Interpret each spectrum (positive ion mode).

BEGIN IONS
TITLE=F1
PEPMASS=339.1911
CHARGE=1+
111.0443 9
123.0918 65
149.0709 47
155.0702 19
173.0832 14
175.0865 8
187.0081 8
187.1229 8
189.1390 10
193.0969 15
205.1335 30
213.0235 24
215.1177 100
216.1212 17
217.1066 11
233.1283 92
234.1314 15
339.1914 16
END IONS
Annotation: C17H27N2O5+; most likely C17H26N2O5 as [M+H]+. No structure assigned. (p = 0.79). RT = 2.1 min.
Annotated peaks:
- 339.1914: C17H27N2O5+ (precursor)
- 233.1283: C13H17N2O2+
- 217.1066: C10H17O5+
- 205.1335: C12H17N2O+
- 193.0969: C10H13N2O2+
- 189.1390: C12H17N2+
- 187.1229: C12H15N2+
- 175.0865: C10H11N2O+
- 149.0709: C8H9N2O+
- 123.0918: C7H11N2+
- 111.0443: C6H7O2+

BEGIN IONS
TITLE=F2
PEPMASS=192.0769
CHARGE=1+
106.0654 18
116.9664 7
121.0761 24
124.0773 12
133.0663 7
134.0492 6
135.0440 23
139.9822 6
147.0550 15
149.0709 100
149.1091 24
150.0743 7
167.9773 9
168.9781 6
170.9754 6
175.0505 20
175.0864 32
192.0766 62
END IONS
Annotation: C9H10N3O2+; most likely C9H9N3O2 as [M+H]+. No structure assigned. (p = 0.88). RT = 2.1 min.
Annotated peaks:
- 192.0766: C9H10N3O2+ (precursor)
- 175.0505: C9H7N2O2+ (loss of NH3)
- 149.0709: C8H9N2O+ (loss of HNCO)
- 147.0550: C8H7N2O+ (loss of CH3NO)
- 135.0440: C8H7O2+ (loss of CH3N3)
- 124.0773: C7H10NO+ (loss of C2N2O)
- 121.0761: C7H9N2+ (loss of C2HNO2)
- 106.0654: C7H8N+ (loss of C2H2N2O2)

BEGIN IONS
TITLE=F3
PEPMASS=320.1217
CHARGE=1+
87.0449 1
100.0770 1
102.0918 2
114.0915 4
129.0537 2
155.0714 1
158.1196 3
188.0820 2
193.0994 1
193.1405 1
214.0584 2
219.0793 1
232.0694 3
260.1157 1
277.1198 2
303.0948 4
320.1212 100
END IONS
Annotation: C13H19N3NaO5+; most likely C13H19N3O5 as [M+Na]+. No structure assigned. (p = 0.78). RT = 2.2 min.
Annotated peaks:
- 320.1212: C13H19N3NaO5+ (precursor)
- 303.0948: C13H16N2NaO5+ (loss of NH3)
- 232.0694: C9H11N3NaO3+ (loss of C4H8O2)
- 214.0584: C9H9N3NaO2+
- 193.0994: C10H13N2O2+
- 188.0820: C10H10N3O+
- 114.0915: C6H12NO+
- 102.0918: C5H12NO+
- 100.0770: C5H10NO+
- 87.0449: C4H7O2+

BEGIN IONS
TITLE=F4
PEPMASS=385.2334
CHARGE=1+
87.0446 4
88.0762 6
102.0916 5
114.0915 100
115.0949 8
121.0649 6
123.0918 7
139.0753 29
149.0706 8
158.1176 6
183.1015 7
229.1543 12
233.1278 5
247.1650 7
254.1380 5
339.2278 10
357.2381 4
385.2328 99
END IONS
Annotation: C19H33N2O6+; most likely C19H32N2O6 as [M+H]+. No structure assigned. This scan alone may not settle the call. (p = 0.74). RT = 2.2 min.
Annotated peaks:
- 385.2328: C19H33N2O6+ (precursor)
- 357.2381: C18H33N2O5+ (loss of CO)
- 339.2278: C18H31N2O4+ (loss of CH2O2)
- 254.1380: C13H20NO4+
- 247.1650: C11H23N2O4+
- 229.1543: C11H21N2O3+
- 183.1015: C10H15O3+
- 158.1176: C8H16NO2+
- 149.0706: C8H9N2O+
- 139.0753: C8H11O2+
- 123.0918: C7H11N2+
- 121.0649: C8H9O+
- 114.0915: C6H12NO+
- 102.0916: C5H12NO+
- 88.0762: C4H10NO+
- 87.0446: C4H7O2+

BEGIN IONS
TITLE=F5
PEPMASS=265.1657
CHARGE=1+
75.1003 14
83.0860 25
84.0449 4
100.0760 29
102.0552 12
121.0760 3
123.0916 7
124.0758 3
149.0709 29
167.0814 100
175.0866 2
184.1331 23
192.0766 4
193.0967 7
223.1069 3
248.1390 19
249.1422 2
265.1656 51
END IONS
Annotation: C13H21N4O2+; most likely C13H20N4O2 as [M+H]+. No structure assigned. Class: Benzene and substituted derivatives. (p = 0.72). RT = 2.2 min.
Annotated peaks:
- 265.1656: C13H21N4O2+ (precursor)
- 248.1390: C13H18N3O2+ (loss of NH3)
- 193.0967: C10H13N2O2+ (loss of C3H8N2)
- 192.0766: C9H10N3O2+ (loss of C4H11N)
- 184.1331: C10H18NO2+ (loss of C3H3N3)
- 167.0814: C8H11N2O2+ (loss of C5H10N2)
- 149.0709: C8H9N2O+
- 123.0916: C7H11N2+
- 102.0552: C4H8NO2+
- 100.0760: C5H10NO+
- 83.0860: C6H11+

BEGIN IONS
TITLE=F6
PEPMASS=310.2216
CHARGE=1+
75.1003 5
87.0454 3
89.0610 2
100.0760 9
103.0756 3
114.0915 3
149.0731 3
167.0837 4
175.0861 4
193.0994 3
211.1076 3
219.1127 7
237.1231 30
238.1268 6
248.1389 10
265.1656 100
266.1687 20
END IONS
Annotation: Losses from the precursor: C2H7N to 265.1656. Candidate ion formulas, none certain: C14H32NO6+ (47% of fragment height). RT = 2.2 min

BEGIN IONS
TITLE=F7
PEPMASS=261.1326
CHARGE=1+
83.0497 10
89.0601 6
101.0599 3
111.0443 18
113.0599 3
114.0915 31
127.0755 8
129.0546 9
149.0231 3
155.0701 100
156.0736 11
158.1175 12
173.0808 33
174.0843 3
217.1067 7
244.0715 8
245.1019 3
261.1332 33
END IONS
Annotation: Probably not a sample metabolite as such: magnesium adduct ion, MgC12H19N3O2+. (p = 0.65). RT = 2.2 min

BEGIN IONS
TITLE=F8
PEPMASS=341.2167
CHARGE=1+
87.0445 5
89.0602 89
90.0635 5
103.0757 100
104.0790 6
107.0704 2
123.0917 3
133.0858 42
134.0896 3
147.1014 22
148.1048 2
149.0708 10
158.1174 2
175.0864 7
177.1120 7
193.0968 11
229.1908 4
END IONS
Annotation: [M+H]+ of C15H32O8; a weak lead is COCCOCCOCCOCCOCCOCCOCCO or something close to it. Class: Organooxygen compounds. (p = 0.52). RT = 2.2 min.
Possible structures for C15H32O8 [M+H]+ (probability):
- COCCOCCOCCOCCOCCOCCOCCO (0.40)
- something else (0.60)
Annotated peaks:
- 177.1120: C8H17O4+
- 147.1014: C7H15O3+
- 133.0858: C6H13O3+
- 103.0757: C5H11O2+
- 89.0602: C4H9O2+
- 87.0445: C4H7O2+

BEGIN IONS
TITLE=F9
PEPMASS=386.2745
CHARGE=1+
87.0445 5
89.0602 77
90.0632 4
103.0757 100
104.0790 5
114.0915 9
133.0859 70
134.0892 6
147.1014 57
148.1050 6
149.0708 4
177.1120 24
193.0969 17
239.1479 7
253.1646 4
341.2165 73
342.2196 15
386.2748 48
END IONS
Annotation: Tentative composition C17H40NO8+. (p = 0.59). RT = 2.3 min.
Annotated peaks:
- 386.2748: C17H40NO8+ (precursor)
- 341.2165: C15H33O8+ (loss of C2H7N)
- 253.1646: C11H25O6+
- 239.1479: C10H23O6+
- 177.1120: C8H17O4+
- 147.1014: C7H15O3+
- 133.0859: C6H13O3+
- 103.0757: C5H11O2+
- 89.0602: C4H9O2+
- 87.0445: C4H7O2+

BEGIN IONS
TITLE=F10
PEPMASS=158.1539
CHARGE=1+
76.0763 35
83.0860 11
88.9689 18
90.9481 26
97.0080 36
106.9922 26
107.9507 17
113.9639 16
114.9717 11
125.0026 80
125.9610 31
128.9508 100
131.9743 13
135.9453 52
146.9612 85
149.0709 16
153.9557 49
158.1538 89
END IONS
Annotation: C9H20NO+; most likely C9H19NO as [M+H]+. No structure assigned. Much of the strong signal is not assigned to this ion. RT = 2.3 min

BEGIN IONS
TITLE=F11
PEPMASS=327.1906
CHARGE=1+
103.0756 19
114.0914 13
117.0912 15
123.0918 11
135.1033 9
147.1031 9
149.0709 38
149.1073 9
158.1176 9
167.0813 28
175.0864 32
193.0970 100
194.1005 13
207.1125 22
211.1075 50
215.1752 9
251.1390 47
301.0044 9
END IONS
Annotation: Candidate ion formulas, none certain: C16H27N2O5+ (89% of fragment height). RT = 2.3 min

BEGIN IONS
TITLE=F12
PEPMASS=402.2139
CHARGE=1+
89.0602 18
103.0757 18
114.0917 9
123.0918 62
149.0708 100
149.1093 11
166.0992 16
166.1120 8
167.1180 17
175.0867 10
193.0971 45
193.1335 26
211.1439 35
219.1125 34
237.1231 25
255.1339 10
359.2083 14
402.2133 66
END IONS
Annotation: Losses from the precursor: HNCO to 359.2083. Low-mass fragments fit 89.0602 C4H9O2+. RT = 2.3 min

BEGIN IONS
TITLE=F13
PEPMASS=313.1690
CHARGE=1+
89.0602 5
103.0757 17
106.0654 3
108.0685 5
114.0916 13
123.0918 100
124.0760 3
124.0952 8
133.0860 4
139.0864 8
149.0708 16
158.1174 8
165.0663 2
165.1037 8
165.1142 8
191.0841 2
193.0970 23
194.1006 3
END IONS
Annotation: Low-mass fragments fit 89.0602 C4H9O2+. Candidate ion formulas, none certain: C14H25N4O2S+ (95% of fragment height). RT = 2.3 min

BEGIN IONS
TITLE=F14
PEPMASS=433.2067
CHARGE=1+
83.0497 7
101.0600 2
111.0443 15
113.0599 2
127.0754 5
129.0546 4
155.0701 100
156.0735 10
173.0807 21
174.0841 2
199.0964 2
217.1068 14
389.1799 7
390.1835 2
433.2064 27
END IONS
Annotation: [M+H]+ of C20H32O10; best candidate, uncertain: 1,4,7,14,17,20-hexaoxacyclohexacosane-8,13,21,26-tetrone, O=C1CCCCC(=O)OCCOCCOC(=O)CCCCC(=O)OCCOCCO1. Class: Carboxylic acids and derivatives. (p = 0.67). RT = 2.3 min.
Possible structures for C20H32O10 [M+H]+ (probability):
- 1,4,7,14,17,20-hexaoxacyclohexacosane-8,13,21,26-tetrone, O=C1CCCCC(=O)OCCOCCOC(=O)CCCCC(=O)OCCOCCO1 (0.67)
- something else (0.33)
Annotated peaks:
- 433.2064: C20H33O10+ (precursor)
- 389.1799: C18H29O9+ (loss of C2H4O)
- 217.1068: C10H17O5+
- 129.0546: C6H9O3+
- 127.0754: C7H11O2+
- 111.0443: C6H7O2+
- 83.0497: C5H7O+

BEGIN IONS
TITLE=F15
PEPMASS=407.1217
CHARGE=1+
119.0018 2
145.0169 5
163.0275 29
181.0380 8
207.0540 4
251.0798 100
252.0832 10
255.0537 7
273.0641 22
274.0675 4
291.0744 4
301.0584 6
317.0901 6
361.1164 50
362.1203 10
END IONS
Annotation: Reads as metal adduct ion. (p = 0.69). RT = 2.4 min

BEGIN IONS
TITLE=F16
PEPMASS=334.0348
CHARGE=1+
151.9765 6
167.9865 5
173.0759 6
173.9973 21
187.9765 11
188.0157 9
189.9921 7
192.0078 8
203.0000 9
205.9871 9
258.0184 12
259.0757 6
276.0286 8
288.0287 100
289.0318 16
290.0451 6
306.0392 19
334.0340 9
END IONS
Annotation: Probably not a sample metabolite as such: iron adduct ion, FeC11H18O8+. (p = 0.80). RT = 2.4 min

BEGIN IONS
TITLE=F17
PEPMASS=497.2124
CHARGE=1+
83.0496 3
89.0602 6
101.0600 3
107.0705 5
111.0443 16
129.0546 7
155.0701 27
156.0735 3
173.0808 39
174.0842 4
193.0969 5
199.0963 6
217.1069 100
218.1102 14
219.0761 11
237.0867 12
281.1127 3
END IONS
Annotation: Probably not a sample metabolite as such: magnesium adduct ion, MgC17H37N4O9S+. This scan alone may not settle the call. (p = 0.80). RT = 2.4 min

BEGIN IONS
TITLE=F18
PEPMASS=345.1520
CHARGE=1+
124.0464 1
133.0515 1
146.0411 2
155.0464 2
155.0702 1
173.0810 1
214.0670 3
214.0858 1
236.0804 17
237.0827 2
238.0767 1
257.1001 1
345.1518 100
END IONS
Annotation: Tentative composition C14H26NaO8+. This scan alone may not settle the call. RT = 2.4 min

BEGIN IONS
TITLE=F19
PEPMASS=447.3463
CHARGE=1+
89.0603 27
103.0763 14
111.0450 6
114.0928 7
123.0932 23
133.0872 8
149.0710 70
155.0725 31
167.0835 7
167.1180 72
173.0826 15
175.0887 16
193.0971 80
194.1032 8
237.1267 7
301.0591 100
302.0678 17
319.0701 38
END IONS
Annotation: Low-mass fragments fit 123.0932 C7H11N2+, 114.0928 C6H12NO+, 89.0603 C4H9O2+. RT = 2.4 min

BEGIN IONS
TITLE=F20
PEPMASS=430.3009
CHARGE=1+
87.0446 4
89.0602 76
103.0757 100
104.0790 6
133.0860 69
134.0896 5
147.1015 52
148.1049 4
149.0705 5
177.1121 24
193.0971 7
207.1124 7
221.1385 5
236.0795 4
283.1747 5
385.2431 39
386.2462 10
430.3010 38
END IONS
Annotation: Losses from the precursor: C2H7N to 385.2431. Low-mass fragments fit 89.0602 C4H9O2+. RT = 2.4 min

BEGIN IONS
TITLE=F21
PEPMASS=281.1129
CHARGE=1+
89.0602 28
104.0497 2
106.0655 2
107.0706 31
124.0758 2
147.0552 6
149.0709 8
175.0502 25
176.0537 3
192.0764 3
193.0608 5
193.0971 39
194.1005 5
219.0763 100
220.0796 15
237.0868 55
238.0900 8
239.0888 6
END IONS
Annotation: Low-mass fragments fit 107.0706 C4H11O3+, 89.0602 C4H9O2+. Candidate ion formulas, none certain: C13H17N2O5+ (79% of fragment height). RT = 2.4 min

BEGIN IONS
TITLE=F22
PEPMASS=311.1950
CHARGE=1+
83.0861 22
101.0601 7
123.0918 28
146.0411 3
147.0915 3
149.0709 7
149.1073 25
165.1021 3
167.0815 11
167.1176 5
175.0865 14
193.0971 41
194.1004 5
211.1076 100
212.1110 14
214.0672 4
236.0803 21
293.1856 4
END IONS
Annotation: Tentative composition C16H27N2O4+. (p = 0.65). RT = 2.4 min.
Annotated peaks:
- 293.1856: C16H25N2O3+ (loss of H2O)
- 211.1076: C10H15N2O3+
- 193.0971: C10H13N2O2+
- 167.1176: C9H15N2O+
- 167.0815: C8H11N2O2+
- 149.1073: C9H13N2+
- 149.0709: C8H9N2O+
- 123.0918: C7H11N2+
- 101.0601: C5H9O2+
- 83.0861: C6H11+

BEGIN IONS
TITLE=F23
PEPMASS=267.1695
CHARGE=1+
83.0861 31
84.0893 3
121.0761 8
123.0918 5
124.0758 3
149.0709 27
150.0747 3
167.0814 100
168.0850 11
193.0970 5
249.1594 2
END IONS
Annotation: Tentative composition C14H23N2O3+. (p = 0.86). RT = 2.4 min.
Annotated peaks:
- 193.0970: C10H13N2O2+ (loss of C4H10O)
- 167.0814: C8H11N2O2+
- 149.0709: C8H9N2O+
- 123.0918: C7H11N2+
- 121.0761: C7H9N2+
- 83.0861: C6H11+

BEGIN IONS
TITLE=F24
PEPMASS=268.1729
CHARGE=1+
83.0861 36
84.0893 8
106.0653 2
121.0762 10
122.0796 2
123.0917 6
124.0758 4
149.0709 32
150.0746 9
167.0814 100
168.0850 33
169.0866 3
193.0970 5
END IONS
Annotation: Tentative composition C14H23N2O3+. The selected precursor is its M+1 isotope peak. (p = 0.78). RT = 2.5 min

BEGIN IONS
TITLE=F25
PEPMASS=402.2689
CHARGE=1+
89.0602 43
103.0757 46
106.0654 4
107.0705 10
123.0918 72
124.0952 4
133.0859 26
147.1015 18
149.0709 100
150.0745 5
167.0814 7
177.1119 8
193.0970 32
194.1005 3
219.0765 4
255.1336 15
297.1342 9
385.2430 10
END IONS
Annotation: C17H40NO9+; most likely C17H36O9 as [M+NH4]+. No structure assigned. Much of the strong signal is not assigned to this ion. RT = 2.5 min

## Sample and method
Organism: Homo sapiens
Mass spectrometer: Q Exactive
Study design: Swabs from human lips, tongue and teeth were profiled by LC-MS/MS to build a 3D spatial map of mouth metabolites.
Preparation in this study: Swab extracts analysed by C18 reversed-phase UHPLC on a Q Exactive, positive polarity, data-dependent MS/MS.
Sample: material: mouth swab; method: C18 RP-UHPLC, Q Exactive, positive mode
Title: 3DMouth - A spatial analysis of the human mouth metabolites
Tags: Human, Swab, Mouth, Teeth
Repository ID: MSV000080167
